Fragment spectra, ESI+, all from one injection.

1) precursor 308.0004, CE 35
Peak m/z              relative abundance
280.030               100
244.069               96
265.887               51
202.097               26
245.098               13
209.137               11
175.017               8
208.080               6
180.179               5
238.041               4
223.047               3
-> Reads as inorganic or metal-containing ion. A better scan would help confirm this. tR 55.7 min.

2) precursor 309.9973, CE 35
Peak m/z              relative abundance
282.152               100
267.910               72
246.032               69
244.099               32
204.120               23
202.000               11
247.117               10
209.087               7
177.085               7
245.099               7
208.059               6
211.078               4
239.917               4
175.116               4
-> Reads as inorganic or metal-containing ion. A better scan would help confirm this. tR 55.7 min.

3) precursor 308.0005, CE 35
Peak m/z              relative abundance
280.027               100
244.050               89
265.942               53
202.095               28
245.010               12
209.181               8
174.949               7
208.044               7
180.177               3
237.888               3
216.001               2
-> Reads as inorganic or metal-containing ion. A better scan would help confirm this. tR 55.7 min.

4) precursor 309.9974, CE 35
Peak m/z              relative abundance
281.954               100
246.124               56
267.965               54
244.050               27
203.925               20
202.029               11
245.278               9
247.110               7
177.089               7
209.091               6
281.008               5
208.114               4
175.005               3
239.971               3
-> Reads as inorganic or metal-containing ion. A better scan would help confirm this. tR 55.7 min.

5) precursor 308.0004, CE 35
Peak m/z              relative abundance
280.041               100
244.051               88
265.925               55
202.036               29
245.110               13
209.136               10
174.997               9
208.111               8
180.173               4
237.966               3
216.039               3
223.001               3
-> Reads as inorganic or metal-containing ion. A better scan would help confirm this. tR 55.7 min.

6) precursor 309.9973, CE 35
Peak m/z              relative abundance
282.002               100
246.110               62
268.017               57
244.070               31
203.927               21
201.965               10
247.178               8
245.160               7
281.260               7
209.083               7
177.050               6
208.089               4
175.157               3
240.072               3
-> Reads as inorganic or metal-containing ion. A better scan would help confirm this. tR 55.7 min.

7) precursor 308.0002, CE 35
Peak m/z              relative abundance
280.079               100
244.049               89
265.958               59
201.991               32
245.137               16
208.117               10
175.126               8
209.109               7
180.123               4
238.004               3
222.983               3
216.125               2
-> Reads as inorganic or metal-containing ion. A better scan would help confirm this. tR 55.7 min.

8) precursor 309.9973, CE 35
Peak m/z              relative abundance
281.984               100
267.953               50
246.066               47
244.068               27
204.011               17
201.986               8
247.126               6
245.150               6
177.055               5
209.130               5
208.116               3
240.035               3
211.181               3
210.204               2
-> Reads as inorganic or metal-containing ion. A better scan would help confirm this. tR 55.7 min.

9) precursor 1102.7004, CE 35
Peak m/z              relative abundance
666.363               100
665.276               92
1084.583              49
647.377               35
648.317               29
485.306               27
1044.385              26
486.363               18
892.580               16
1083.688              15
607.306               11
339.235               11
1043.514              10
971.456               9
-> Tentatively Aureobasidin A, CCC(C)C1NC(=O)C2CCCN2C(=O)C(Cc2ccccc2)N(C)C(=O)C(Cc2ccccc2)NC(=O)C(C(C)C)N(C)C(=O)C(C(C)CC)OC(=O)C(C(C)(C)O)N(C)C(=O)C(CC(C)C)NC(=O)C(C(C)C)N(C)C1=O or a related isomer (C60H92N8O11, [M+H]+). What was isolated is the M+1 isotope of that ion. tR 55.7 min.

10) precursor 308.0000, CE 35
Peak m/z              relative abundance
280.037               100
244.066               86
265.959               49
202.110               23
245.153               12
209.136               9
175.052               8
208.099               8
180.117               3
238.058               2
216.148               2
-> Reads as inorganic or metal-containing ion. A better scan would help confirm this. tR 55.8 min.

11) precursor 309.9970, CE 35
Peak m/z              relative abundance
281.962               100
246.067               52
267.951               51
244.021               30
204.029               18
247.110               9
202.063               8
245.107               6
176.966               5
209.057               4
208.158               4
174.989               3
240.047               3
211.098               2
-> Reads as inorganic or metal-containing ion. A better scan would help confirm this. tR 55.8 min.

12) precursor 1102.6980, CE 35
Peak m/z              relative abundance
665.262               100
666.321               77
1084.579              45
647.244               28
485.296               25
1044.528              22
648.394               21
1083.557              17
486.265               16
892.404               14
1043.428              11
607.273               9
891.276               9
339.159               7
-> Tentatively Aureobasidin A, CCC(C)C1NC(=O)C2CCCN2C(=O)C(Cc2ccccc2)N(C)C(=O)C(Cc2ccccc2)NC(=O)C(C(C)C)N(C)C(=O)C(C(C)CC)OC(=O)C(C(C)(C)O)N(C)C(=O)C(CC(C)C)NC(=O)C(C(C)C)N(C)C1=O or a related isomer (C60H92N8O11, [M+H]+). What was isolated is the M+1 isotope of that ion. tR 55.8 min.

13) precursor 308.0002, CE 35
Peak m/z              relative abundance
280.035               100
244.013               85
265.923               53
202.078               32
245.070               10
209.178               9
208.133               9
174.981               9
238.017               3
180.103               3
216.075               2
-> Reads as inorganic or metal-containing ion. A better scan would help confirm this. tR 55.8 min.

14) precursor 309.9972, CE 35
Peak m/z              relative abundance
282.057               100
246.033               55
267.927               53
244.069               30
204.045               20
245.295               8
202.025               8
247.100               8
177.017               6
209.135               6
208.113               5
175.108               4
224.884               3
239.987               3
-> Reads as inorganic or metal-containing ion. A better scan would help confirm this. tR 55.8 min.

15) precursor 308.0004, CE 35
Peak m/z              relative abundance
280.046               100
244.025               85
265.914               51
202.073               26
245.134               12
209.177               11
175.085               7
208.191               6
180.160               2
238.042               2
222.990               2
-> Reads as inorganic or metal-containing ion. A better scan would help confirm this. tR 55.8 min.

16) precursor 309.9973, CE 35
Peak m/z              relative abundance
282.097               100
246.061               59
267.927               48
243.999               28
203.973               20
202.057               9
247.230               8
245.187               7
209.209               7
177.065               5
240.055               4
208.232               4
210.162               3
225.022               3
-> Reads as inorganic or metal-containing ion. A better scan would help confirm this. tR 55.8 min.

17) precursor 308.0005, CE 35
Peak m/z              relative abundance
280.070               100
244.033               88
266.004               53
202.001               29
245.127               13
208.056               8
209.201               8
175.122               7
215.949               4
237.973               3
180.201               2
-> Reads as inorganic or metal-containing ion. A better scan would help confirm this. tR 55.8 min.

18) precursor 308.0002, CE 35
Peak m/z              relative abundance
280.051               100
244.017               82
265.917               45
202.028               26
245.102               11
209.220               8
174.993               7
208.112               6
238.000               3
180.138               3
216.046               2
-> Reads as inorganic or metal-containing ion. A better scan would help confirm this. tR 55.9 min.

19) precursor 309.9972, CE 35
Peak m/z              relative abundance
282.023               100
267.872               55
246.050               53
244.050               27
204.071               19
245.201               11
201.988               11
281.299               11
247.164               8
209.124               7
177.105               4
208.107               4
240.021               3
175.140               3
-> Reads as inorganic or metal-containing ion. A better scan would help confirm this. tR 55.9 min.

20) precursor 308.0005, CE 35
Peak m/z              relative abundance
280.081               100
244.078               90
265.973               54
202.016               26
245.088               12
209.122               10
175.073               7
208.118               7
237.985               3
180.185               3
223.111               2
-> Reads as inorganic or metal-containing ion. A better scan would help confirm this. tR 55.9 min.

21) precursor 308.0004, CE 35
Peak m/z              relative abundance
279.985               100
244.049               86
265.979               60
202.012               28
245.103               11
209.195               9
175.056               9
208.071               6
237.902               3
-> Reads as inorganic or metal-containing ion. A better scan would help confirm this. tR 55.9 min.

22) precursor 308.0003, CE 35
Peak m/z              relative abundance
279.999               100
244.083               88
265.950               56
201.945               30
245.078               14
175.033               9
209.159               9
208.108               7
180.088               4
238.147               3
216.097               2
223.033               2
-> Reads as inorganic or metal-containing ion. A better scan would help confirm this. tR 55.9 min.

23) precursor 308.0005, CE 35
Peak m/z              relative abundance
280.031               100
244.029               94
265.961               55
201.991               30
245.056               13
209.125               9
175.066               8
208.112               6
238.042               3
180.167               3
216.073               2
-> Reads as inorganic or metal-containing ion. A better scan would help confirm this. tR 56.0 min.

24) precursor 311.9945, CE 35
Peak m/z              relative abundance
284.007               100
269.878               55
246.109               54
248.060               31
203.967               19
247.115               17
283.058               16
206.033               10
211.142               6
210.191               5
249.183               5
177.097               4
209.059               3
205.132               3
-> Reads as inorganic or metal-containing ion. A better scan would help confirm this. tR 56.0 min.

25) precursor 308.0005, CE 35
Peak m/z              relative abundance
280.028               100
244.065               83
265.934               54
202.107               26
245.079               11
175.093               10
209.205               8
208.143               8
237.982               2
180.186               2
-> Reads as inorganic or metal-containing ion. A better scan would help confirm this. tR 56.0 min.

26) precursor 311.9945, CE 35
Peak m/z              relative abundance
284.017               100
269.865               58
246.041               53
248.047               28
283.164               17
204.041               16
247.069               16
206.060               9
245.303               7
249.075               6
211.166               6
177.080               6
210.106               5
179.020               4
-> Reads as inorganic or metal-containing ion. A better scan would help confirm this. tR 56.0 min.

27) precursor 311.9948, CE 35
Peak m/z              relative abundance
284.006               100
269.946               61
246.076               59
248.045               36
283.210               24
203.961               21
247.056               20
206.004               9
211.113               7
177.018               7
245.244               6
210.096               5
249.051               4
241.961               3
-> Reads as inorganic or metal-containing ion. A better scan would help confirm this. tR 56.0 min.

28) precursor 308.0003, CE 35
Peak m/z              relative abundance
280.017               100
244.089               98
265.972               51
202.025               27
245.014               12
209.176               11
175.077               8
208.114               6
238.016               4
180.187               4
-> Reads as inorganic or metal-containing ion. A better scan would help confirm this. tR 56.0 min.

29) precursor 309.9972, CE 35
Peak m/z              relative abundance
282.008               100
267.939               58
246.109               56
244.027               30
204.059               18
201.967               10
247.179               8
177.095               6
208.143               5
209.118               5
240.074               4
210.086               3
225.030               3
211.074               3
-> Reads as inorganic or metal-containing ion. A better scan would help confirm this. tR 56.0 min.

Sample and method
Study organism: Brassica oleracea var. capitata
Mass spectrometer: LTQ-FT (Thermo Fisher Scientific)
Sample metadata: organism: Brassica oleracea var. capitata; cultivar: Teruyoshi; tissue: leaf
Title: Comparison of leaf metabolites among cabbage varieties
